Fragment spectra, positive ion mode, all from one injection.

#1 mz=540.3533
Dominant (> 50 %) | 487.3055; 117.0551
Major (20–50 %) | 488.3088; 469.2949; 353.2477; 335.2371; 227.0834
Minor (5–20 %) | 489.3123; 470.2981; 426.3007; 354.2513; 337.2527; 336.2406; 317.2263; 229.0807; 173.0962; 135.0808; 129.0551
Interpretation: C29H50NO8+; most likely C29H46O8 as [M+NH4]+. No structure assigned. Observed at 9.9 min.

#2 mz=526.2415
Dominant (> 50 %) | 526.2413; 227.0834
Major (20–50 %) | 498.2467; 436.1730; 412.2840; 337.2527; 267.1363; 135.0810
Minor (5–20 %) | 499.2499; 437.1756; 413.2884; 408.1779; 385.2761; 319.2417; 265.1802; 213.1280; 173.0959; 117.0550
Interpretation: C27H37NNaO8+; most likely C27H37NO8 as [M+Na]+. No structure assigned. Another ion of the same compound would help confirm this. Observed at 9.9 min.

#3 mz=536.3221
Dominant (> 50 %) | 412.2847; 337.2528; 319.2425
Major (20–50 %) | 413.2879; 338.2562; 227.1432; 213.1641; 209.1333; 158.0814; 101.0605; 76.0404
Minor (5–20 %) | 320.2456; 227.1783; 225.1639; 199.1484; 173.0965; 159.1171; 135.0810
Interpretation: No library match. Formula: undetermined. Low-mass fragments fit 159.1171 C12H15+, 135.0810 C9H11O+, 101.0605 C5H9O2+. Observed at 9.9 min.

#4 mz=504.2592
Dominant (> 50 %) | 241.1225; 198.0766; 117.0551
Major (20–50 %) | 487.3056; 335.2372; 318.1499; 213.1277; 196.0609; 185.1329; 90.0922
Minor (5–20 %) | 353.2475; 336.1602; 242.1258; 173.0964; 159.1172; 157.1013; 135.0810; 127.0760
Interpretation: Peaks explained: 241.1225 C16H17O2+, 117.0551 C5H9O3+. C27H38NO8+; most likely C27H37NO8 as [M+H]+. No structure assigned. Observed at 9.9 min.

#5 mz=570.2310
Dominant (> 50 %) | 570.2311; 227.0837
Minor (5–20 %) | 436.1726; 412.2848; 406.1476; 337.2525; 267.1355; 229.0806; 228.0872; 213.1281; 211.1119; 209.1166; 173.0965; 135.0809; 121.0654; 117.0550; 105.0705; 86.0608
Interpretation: C28H37NNaO10+; most likely C28H37NO10 as [M+Na]+. No structure assigned. Another ion of the same compound would help confirm this. Observed at 9.9 min.

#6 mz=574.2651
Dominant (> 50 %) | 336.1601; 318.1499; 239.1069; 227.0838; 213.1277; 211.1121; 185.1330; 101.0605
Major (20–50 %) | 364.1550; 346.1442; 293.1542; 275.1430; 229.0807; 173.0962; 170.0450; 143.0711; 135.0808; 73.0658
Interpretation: C30H40NO10+; most likely C30H39NO10 as [M+H]+. No structure assigned. Observed at 9.9 min.

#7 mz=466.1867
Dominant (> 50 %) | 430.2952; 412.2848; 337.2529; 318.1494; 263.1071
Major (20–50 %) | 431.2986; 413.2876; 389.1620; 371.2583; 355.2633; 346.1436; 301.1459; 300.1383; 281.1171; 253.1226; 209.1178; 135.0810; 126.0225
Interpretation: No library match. Formula: undetermined. Low-mass fragments fit 135.0810 C9H11O+. Observed at 9.9 min.

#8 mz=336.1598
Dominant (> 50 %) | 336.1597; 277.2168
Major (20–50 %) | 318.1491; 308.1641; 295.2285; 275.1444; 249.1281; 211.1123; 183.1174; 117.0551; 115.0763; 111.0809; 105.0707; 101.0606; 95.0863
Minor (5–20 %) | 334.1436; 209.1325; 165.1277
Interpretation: Tentative composition C21H22NO3+. This scan alone may not settle the call. Observed at 9.9 min.

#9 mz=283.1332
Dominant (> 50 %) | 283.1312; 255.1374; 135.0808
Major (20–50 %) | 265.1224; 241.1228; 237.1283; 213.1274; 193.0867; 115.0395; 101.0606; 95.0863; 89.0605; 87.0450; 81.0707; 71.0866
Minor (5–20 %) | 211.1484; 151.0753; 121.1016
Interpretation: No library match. Formula: undetermined. Neutral losses: C2H2O to 241.1228, CH2O2 to 237.1283. Low-mass fragments fit 135.0808 C9H11O+, 101.0606 C5H9O2+, 95.0863 C7H11+, 89.0605 C4H9O2+, 87.0450 C4H7O2+. Observed at 9.9 min.

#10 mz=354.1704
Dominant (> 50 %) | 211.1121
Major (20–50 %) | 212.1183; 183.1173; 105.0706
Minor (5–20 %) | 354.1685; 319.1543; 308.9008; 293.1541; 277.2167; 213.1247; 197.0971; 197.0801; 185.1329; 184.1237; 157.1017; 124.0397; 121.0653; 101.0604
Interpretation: Tentative composition C21H24NO4+. May be an in-source fragment. Observed at 9.9 min.

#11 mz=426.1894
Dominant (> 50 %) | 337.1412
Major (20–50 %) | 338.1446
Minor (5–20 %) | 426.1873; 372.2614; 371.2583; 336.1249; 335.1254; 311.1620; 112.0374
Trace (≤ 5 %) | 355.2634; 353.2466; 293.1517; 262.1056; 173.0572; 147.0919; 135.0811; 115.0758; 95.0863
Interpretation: C22H29NNaO6+; most likely C22H29NO6 as [M+Na]+. No structure assigned. This scan alone may not settle the call. Observed at 9.9 min.

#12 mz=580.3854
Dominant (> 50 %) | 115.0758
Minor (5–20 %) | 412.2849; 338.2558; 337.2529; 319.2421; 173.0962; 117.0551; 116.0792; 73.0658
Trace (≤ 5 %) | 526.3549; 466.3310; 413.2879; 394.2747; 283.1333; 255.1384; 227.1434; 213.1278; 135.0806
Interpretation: Tentative composition C32H54NO8+. Another ion of the same compound would help confirm this. Observed at 9.9 min.

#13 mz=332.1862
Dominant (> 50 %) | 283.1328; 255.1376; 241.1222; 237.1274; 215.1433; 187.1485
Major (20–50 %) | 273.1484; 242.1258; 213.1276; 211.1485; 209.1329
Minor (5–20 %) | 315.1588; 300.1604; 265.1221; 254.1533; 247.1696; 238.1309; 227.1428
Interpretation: Assigned ions: 283.1328 C18H19O3+, 241.1222 C16H17O2+, 237.1274 C17H17O+, 215.1433 C15H19O+, 211.1485 C16H19+, 187.1485 C14H19+. Tentative composition C19H26NO4+. Observed at 9.9 min.

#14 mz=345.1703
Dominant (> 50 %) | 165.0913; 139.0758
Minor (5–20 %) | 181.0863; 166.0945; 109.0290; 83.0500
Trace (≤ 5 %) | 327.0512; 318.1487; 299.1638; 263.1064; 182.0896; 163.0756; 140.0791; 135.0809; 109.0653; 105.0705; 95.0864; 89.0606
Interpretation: C20H25O5+; most likely C20H24O5 as [M+H]+. No structure assigned. Observed at 9.9 min.

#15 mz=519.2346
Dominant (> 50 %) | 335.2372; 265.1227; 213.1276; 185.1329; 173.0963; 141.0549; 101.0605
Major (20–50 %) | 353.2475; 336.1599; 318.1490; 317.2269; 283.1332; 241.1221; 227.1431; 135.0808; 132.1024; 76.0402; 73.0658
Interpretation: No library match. Formula: undetermined. Low-mass fragments fit 141.0549 C7H9O3+, 135.0808 C9H11O+, 132.1024 C6H14NO2+, 101.0605 C5H9O2+, 76.0402 C2H6NO2+. Observed at 10.0 min.

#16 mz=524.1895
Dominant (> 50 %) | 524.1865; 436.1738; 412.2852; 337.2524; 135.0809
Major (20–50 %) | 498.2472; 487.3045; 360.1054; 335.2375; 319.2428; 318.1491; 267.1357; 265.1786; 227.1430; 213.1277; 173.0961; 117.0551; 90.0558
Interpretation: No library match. Formula: undetermined. Low-mass fragments fit 135.0809 C9H11O+, 117.0551 C5H9O3+, 90.0558 C3H8NO2+. Observed at 10.0 min.

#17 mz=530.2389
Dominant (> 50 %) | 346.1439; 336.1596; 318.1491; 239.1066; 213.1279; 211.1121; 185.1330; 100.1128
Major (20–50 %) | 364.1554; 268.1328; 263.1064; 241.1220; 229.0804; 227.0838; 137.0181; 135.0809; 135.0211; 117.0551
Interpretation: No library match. Formula: undetermined. Low-mass fragments fit 135.0809 C9H11O+, 117.0551 C5H9O3+, 100.1128 C6H14N+. Observed at 10.0 min.

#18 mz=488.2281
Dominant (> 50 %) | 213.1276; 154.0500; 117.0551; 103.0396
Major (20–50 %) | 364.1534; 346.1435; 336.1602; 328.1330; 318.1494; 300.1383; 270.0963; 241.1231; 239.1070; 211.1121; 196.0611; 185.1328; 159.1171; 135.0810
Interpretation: C26H34NO8+; most likely C26H33NO8 as [M+H]+. No structure assigned. Observed at 10.0 min.

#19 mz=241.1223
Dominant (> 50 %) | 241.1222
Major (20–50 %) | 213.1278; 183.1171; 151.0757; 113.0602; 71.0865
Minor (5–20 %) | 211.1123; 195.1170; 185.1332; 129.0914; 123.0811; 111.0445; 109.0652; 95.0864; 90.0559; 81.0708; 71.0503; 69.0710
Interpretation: Tentative composition C16H17O2+. Observed at 10.0 min.

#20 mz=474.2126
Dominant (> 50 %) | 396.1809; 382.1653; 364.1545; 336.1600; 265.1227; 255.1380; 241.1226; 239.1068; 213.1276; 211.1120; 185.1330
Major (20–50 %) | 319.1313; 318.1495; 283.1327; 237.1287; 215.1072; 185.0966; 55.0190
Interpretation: C25H32NO8+; most likely C25H31NO8 as [M+H]+. No structure assigned. Observed at 10.0 min.

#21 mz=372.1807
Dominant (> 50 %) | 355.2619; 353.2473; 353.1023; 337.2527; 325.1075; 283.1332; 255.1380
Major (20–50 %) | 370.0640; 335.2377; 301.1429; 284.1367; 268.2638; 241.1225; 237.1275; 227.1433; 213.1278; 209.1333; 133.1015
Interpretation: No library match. Formula: undetermined. Low-mass fragments fit 133.1015 C10H13+. Observed at 10.0 min.

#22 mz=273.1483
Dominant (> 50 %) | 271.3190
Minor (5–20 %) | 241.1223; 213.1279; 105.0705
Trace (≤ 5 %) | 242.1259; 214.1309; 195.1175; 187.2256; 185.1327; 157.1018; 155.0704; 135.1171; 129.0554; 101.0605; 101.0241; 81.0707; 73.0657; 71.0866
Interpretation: Tentative composition C17H21O3+. The call may need more than this one scan. Some main peaks are unassigned, so the spectrum may be mixed. Observed at 10.0 min.

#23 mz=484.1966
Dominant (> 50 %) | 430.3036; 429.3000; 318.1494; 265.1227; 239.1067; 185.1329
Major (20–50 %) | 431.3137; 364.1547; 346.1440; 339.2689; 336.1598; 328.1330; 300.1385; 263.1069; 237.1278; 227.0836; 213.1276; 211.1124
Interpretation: Assigned ions: 318.1494 C21H20NO2+, 265.1227 C18H17O2+, 185.1329 C14H17+. C26H30NO8+; most likely C26H29NO8 as [M+H]+. No structure assigned. Observed at 10.0 min.

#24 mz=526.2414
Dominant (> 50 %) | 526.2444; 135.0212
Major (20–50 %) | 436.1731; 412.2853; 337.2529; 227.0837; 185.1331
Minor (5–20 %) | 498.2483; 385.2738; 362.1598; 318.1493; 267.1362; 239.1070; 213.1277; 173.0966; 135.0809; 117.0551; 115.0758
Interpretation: C27H37NNaO8+; most likely C27H37NO8 as [M+Na]+. No structure assigned. Another ion of the same compound would help confirm this. Observed at 10.0 min.

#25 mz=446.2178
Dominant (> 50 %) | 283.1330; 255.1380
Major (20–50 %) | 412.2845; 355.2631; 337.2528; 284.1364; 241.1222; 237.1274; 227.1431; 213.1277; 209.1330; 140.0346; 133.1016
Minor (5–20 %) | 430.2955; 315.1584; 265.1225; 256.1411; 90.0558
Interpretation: Tentative composition C24H32NO7+. Observed at 10.0 min.

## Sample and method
Sample origin: Fusarium fujikuroi
Instrument: Q Exactive
Sample: material: culture extract; treatment: conditioned medium of R. solanacearum ΔrmyA mutant (no ralsolamycin); medium: low-nitrogen ICI medium (6 mM NH4NO3)
Data set: Fusarium
MassIVE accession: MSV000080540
